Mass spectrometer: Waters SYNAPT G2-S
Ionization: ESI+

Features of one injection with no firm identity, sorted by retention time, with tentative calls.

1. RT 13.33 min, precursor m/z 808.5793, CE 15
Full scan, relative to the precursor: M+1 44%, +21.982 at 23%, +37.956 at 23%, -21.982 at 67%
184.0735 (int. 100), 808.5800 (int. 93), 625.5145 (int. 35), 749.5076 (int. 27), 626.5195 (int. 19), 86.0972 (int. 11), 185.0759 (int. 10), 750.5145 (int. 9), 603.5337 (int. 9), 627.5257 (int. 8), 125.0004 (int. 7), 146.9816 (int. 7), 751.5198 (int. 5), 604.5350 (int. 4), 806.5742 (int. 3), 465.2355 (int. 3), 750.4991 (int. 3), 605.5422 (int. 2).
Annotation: Best ion formula, uncertain: C46H81NO8P+. What was isolated is the M+2 isotope of that ion.

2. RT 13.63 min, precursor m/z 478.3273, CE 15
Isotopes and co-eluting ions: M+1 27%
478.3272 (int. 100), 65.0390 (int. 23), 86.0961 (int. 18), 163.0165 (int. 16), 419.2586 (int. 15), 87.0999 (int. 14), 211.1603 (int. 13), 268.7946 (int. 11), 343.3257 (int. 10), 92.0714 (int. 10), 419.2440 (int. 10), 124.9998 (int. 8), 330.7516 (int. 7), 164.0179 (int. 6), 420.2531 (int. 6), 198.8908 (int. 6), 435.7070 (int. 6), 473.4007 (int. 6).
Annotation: Best ion formula, uncertain: C24H49NO6P+.

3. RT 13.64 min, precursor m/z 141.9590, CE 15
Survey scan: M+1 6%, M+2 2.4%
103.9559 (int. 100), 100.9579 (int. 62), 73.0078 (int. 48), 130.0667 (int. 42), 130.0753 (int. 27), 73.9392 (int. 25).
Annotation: Likely inorganic or metal-containing ion. This scan alone may not settle the call.

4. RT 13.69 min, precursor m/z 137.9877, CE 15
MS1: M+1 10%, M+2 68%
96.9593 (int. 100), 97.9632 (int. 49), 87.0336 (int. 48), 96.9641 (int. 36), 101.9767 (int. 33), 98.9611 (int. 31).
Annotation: Likely inorganic or metal-containing ion. This scan alone may not settle the call.

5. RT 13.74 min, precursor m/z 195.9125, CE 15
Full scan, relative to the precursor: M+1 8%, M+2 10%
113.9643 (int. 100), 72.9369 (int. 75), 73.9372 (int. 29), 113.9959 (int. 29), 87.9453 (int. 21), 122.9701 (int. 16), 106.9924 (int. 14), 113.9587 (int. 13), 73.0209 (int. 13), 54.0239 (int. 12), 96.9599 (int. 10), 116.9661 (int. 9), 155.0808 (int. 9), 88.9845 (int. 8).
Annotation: Likely inorganic or metal-containing ion. This scan alone may not settle the call.

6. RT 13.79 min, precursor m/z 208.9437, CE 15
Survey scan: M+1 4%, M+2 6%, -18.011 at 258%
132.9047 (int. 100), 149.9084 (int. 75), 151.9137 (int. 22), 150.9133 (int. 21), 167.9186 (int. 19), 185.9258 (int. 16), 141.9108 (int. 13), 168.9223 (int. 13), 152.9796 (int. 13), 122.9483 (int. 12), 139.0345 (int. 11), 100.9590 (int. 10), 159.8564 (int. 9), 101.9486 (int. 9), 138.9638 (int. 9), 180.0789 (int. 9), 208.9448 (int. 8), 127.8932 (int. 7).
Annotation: Likely inorganic or metal-containing ion.

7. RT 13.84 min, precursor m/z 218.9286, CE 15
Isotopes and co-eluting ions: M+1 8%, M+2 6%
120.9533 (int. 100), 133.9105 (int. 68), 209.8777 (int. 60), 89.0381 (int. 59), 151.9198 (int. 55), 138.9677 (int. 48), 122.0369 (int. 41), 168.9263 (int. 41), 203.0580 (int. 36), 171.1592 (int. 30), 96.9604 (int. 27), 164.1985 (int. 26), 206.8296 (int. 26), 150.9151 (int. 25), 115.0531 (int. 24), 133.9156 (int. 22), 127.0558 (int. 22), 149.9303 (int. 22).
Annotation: Mass differences fit H3PO4 to 120.9533.

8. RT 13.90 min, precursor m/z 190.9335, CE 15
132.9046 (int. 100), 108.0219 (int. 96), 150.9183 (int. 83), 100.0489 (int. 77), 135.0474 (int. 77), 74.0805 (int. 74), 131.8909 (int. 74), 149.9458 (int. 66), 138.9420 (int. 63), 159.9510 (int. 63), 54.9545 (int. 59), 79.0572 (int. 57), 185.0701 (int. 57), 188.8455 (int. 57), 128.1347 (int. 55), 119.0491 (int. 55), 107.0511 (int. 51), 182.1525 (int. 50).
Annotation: Likely inorganic or metal-containing ion. This scan alone may not settle the call.
